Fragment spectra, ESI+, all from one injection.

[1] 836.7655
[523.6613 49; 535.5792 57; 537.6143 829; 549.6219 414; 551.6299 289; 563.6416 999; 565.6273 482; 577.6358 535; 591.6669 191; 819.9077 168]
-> Composition C52H102NO6+; not identified further. A better scan would help confirm this. Retention time: 70.4 min.
Peaks:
m/z 565.6273 C39H81O+
m/z 535.5792 C37H75O+

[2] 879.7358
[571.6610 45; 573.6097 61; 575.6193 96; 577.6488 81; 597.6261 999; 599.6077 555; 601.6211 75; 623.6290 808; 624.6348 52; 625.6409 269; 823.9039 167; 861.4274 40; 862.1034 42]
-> Best ion formula, uncertain: C57H99O6+. A better scan would help confirm this. Retention time: 70.4 min.

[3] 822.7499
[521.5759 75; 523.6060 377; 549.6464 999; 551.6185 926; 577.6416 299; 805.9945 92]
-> Composition C51H100NO6+; not identified further. A better scan would help confirm this. Retention time: 70.3 min.

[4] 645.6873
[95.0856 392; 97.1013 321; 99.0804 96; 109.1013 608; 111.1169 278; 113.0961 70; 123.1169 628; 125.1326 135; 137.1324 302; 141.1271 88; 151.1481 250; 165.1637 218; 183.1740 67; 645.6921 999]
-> Small ions: 125.1326 C9H17+, 111.1169 C8H15+, 97.1013 C7H13+. Tentative formulas, best first: C45H89O+ (100% of fragment height). Retention time: 70.4 min.

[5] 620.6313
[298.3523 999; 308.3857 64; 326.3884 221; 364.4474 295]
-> Composition C41H82NO2+; not identified further. A better scan would help confirm this. Much of the strong signal is not assigned to this ion. Retention time: 70.3 min.

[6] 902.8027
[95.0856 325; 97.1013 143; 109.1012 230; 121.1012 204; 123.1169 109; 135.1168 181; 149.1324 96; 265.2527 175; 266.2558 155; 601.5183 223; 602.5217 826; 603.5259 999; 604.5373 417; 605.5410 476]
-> Small ions: 97.1013 C7H13+. Retention time: 70.3 min.

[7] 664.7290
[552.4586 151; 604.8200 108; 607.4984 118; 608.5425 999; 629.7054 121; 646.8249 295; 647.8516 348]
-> Likely inorganic or metal-containing ion. Retention time: 70.3 min.

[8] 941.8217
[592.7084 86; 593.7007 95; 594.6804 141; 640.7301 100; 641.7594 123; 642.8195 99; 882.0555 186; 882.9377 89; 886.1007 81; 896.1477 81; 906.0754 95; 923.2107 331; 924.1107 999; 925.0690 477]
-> Best ion formula, uncertain: C59H109N2O6+. Another ion of the same compound would help confirm this. Retention time: 70.4 min.

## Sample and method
Organism or sample type: Homo sapiens
Acquired on: LTQ Orbitrap Velos
Study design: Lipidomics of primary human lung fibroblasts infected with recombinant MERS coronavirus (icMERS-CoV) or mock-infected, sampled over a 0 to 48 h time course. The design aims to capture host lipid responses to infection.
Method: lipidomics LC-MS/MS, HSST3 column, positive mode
Time: 48 h
Material: primary lung fibroblasts
Treatment: mock infection (control)
Project: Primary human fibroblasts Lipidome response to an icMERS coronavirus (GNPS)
